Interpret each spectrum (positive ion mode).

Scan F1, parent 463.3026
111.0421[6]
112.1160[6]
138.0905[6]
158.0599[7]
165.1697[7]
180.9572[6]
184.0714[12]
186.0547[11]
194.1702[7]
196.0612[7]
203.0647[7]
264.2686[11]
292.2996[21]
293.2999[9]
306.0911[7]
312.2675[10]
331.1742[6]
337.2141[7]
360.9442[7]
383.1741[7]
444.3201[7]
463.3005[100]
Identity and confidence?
Not annotated. It comes off at 431 s.

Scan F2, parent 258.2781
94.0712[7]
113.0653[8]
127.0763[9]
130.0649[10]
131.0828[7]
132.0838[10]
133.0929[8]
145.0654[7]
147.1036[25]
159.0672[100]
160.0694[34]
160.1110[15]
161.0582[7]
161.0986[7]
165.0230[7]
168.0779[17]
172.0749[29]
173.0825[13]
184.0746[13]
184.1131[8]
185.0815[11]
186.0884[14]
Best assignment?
Ion formula probably C16H36NO+. Some main peaks are unassigned, so the spectrum may be mixed. It comes off at 366 s.

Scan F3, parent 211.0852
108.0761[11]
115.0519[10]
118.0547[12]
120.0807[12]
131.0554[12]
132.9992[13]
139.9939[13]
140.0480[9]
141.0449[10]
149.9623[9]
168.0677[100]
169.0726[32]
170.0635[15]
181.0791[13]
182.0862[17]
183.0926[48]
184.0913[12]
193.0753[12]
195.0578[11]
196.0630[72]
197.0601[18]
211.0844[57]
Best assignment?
Composition C13H11N2O+; not identified further. A better scan would help confirm this. It comes off at 124 s.

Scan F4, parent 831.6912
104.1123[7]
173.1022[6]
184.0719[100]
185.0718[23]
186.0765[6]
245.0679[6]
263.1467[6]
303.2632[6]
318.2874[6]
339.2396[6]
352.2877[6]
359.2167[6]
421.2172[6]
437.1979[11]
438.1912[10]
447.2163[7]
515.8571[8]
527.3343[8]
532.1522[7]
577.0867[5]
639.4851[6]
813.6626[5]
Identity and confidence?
Ion formula probably C47H96N2O7P+. It comes off at 387 s.
Fragment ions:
184.0719: C5H15NO4P+
245.0679: C9H14N2O4P+
303.2632: C16H35N2O3+

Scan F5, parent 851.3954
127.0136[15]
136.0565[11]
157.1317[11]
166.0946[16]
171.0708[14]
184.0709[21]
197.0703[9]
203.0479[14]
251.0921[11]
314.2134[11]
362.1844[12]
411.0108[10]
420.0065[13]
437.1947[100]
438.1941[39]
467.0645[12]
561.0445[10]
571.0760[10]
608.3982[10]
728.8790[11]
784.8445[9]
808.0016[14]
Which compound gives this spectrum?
Ion formula probably C48H60NaO12+. A better scan would help confirm this. (p = 0.64). It comes off at 340 s.
Fragment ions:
251.0921: C13H15O5+

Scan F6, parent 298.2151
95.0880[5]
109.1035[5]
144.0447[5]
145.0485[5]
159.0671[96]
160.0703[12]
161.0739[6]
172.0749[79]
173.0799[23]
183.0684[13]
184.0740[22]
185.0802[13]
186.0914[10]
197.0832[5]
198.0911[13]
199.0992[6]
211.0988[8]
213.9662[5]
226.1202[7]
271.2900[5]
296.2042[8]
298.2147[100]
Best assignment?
[M+H]+ of C20H27NO; a weak lead is CCCCCCCCC=CCc1cc(=O)c2ccccc2[nH]1 or something close to it. Likely class: Quinolines and derivatives. (p = 0.50). It comes off at 414 s.
Fragment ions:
144.0447: C9H6NO+ (C11H22 lost)
159.0671: C10H9NO+•
172.0749: C11H10NO+ (C9H18 lost)
184.0740: C12H10NO+ (C8H18 lost)
186.0914: C12H12NO+ (C8H16 lost)
198.0911: C13H12NO+ (C7H16 lost)
226.1202: C15H16NO+ (C5H12 lost)
298.2147: C20H28NO+ (precursor)
Structure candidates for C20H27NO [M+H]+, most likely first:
CCCCCCCCC=CCc1cc(=O)c2ccccc2[nH]1 (50%)
2-[(E)-dec-1-enyl]-1-methylquinolin-4-one, CCCCCCCCC=Cc1cc(=O)c2ccccc2n1C (6%)
2-octyl-1-prop-1-enylquinolin-4-one, CC=Cn1c(CCCCCCCC)cc(=O)c2ccccc21 (4%)
something else (40%)

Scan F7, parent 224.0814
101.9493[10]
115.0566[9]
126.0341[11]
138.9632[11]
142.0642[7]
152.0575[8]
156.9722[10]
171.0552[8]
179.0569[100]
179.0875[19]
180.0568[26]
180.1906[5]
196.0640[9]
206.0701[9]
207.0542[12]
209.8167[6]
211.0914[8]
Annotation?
Ion formula probably C13H10N3O+. Some main peaks are unassigned, so the spectrum may be mixed. It comes off at 252 s.

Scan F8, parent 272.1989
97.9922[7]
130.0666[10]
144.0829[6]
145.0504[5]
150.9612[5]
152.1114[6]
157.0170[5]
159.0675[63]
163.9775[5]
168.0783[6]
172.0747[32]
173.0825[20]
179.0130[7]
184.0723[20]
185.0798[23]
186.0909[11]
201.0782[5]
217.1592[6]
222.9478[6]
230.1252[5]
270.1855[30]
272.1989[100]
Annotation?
Tentative formulas, best first: C18H26NO+ (43% of fragment height). The first would be C18H25NO as [M+H]+. Under C18H26NO+: peaks explained: 217.1592 C15H21O+, 186.0909 C12H12NO+, 172.0747 C11H10NO+. It comes off at 341 s.

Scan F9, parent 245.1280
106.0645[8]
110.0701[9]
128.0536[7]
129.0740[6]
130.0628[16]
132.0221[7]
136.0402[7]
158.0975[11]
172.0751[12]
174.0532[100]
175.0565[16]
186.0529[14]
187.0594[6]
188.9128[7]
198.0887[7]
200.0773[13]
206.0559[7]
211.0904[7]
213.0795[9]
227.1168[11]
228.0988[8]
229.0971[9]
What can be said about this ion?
Ion formula probably C14H17N2O2+. (p = 0.83). It comes off at 230 s.
Fragment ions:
106.0645: C7H8N+ (C7H9NO2 lost)
172.0751: C11H10NO+ (C3H7NO lost)
174.0532: C10H8NO2+ (C4H9N lost)
186.0529: C11H8NO2+ (C3H9N lost)
227.1168: C14H15N2O+ (H2O lost)
229.0971: C13H13N2O2+ (CH4 lost)

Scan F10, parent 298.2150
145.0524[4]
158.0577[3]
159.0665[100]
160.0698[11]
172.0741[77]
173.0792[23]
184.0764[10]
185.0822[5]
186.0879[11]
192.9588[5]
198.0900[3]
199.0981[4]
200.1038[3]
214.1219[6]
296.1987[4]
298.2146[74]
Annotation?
[M+H]+ of C20H27NO; a weak lead is CCCCCCCCC=CCc1cc(=O)c2ccccc2[nH]1 or something close to it. (p = 0.51). It comes off at 410 s.
Fragment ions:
159.0665: C10H9NO+•
172.0741: C11H10NO+ (C9H18 lost)
214.1219: C14H16NO+ (C6H12 lost)
298.2146: C20H28NO+ (precursor)
Structure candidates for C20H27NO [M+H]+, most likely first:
CCCCCCCCC=CCc1cc(=O)c2ccccc2[nH]1 (51%)
2-[(E)-dec-1-enyl]-1-methylquinolin-4-one, CCCCCCCCC=Cc1cc(=O)c2ccccc2n1C (6%)
2-octyl-1-prop-1-enylquinolin-4-one, CC=Cn1c(CCCCCCCC)cc(=O)c2ccccc21 (4%)
something else (39%)

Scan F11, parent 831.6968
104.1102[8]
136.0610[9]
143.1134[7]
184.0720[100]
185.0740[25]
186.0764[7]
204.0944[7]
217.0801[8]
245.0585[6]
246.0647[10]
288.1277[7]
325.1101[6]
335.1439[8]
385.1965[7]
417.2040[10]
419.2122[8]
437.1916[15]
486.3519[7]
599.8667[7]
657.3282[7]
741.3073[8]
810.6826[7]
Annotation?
Tentatively the lipid SM 42:1;O3 (C47H95N2O7P, [M+H]+). A better scan would help confirm this. (p = 0.53). It comes off at 342 s.
Fragment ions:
136.0610: C4H10NO4+
184.0720: C5H15NO4P+
486.3519: C23H53NO7P+

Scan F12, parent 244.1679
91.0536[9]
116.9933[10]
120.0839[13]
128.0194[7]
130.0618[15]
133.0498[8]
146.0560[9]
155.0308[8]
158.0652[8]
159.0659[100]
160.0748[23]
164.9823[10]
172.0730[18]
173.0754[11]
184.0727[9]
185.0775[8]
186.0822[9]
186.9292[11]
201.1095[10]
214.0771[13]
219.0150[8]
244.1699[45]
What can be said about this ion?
Ion C16H22NO+, likely [M+H]+ of C16H21NO; structure open. Some main peaks are unassigned, so the spectrum may be mixed. It comes off at 292 s.

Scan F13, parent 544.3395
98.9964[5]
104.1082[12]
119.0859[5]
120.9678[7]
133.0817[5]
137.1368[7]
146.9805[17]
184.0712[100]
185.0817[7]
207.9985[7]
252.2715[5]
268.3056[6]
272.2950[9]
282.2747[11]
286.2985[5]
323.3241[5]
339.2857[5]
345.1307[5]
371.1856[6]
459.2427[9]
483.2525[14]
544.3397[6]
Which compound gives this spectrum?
Ion formula probably C28H51NO7P+. (p = 0.53). It comes off at 400 s.
Fragment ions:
119.0859: C9H11+
120.9678: C2H2O4P+
184.0712: C9H12O4+•
207.9985: C5H7NO6P+
272.2950: C17H38NO+
339.2857: C21H39O3+
544.3397: C28H51NO7P+ (precursor)

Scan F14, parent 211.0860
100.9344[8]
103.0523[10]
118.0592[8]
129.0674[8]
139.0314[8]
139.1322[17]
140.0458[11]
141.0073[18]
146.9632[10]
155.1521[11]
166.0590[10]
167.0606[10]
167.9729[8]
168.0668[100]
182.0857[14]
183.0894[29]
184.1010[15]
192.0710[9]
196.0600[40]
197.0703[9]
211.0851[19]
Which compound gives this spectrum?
Ion C13H11N2O+, likely [M+H]+ of C13H10N2O; structure open. It comes off at 93 s.

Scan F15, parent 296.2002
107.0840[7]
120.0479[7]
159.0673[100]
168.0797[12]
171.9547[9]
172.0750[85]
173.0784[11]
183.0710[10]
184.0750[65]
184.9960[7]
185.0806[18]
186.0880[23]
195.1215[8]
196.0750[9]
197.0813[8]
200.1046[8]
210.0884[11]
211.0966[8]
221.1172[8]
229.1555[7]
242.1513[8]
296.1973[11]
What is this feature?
Tentative formulas, best first: C20H26NO+ (46% of fragment height). The first would be C20H25NO as [M+H]+. Under C20H26NO+: assigned ions: 242.1513 C16H20NO+, 196.0750 C13H10NO+, 184.0750 C12H10NO+, 172.0750 C11H10NO+, 168.0797 C12H10N+, 107.0840 C8H11+. It comes off at 399 s.

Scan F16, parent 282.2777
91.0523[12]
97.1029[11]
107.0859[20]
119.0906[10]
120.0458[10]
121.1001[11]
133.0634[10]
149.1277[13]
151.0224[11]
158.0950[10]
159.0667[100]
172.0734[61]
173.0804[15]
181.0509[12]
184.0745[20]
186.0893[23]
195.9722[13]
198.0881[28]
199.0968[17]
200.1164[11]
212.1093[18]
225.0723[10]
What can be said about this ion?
Ion formula probably C18H36NO+. Some main peaks are unassigned, so the spectrum may be mixed. It comes off at 387 s.

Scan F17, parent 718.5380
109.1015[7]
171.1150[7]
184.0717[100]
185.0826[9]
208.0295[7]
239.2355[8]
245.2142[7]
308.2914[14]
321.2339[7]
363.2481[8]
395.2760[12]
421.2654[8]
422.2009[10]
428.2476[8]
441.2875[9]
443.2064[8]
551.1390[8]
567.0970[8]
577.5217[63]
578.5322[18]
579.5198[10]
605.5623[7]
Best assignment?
Ion formula probably C39H77NO8P+. (p = 0.75). It comes off at 412 s.
Fragment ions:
109.1015: C8H13+
171.1150: C13H15+
184.0717: C5H15NO4P+
239.2355: C16H31O+
308.2914: C20H38NO+
395.2760: C23H39O5+

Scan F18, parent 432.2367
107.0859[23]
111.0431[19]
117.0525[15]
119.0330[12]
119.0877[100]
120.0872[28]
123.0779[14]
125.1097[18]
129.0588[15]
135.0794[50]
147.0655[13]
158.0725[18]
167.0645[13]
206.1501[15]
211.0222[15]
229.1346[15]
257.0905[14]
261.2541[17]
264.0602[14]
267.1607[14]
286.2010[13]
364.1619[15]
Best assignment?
Ion formula probably C24H34NO6+. A better scan would help confirm this. Some main peaks are unassigned, so the spectrum may be mixed. It comes off at 340 s.

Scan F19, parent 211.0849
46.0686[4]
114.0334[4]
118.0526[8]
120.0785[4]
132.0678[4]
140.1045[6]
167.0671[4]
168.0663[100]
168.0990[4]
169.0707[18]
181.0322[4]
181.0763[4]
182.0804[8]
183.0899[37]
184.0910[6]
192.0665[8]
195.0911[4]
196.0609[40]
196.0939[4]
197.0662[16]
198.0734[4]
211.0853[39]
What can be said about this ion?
Ion formula probably C13H11N2O+. The call may need more than this one scan. Some main peaks are unassigned, so the spectrum may be mixed. It comes off at 153 s.

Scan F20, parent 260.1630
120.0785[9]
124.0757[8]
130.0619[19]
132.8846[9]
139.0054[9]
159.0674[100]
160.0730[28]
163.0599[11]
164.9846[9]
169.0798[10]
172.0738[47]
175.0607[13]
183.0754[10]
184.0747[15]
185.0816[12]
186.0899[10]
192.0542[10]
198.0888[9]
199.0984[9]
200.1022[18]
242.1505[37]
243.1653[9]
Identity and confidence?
Ion C16H22NO2+, likely [M+H]+ of C16H21NO2; structure open. Some main peaks are unassigned, so the spectrum may be mixed. It comes off at 307 s.

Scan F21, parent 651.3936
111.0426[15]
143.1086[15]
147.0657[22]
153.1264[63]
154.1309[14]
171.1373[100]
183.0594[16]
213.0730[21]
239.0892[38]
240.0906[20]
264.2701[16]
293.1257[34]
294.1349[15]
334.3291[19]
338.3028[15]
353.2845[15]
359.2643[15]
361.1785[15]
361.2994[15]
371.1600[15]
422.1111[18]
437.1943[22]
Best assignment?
Ion formula probably C32H59O13+. A better scan would help confirm this. It comes off at 396 s.

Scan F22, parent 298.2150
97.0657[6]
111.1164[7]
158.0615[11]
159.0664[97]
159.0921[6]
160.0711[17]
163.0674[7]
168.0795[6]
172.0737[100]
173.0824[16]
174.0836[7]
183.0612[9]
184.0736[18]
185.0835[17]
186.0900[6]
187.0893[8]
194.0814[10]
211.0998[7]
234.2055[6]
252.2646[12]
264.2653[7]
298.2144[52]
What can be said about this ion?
Composition C20H28NO+; not identified further. A better scan would help confirm this. It comes off at 392 s.

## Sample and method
Organism or sample type: Homo sapiens
Mass spectrometer: maXis
Study design: Sputum from cystic fibrosis patients was cultured at different pH values (5 to 8.5) to see how pH changes the sputum metabolome. Each patient sample is compared across the pH series, with uncultured sputum and a control series (Con) also included.
Sample: dose: pH 5.5; material: cystic fibrosis sputum; treatment: culture in medium at set pH; clinical group: cystic fibrosis
Project: WinCF pH Experiment Dec 2015
Keywords: Cystic Fibrosis
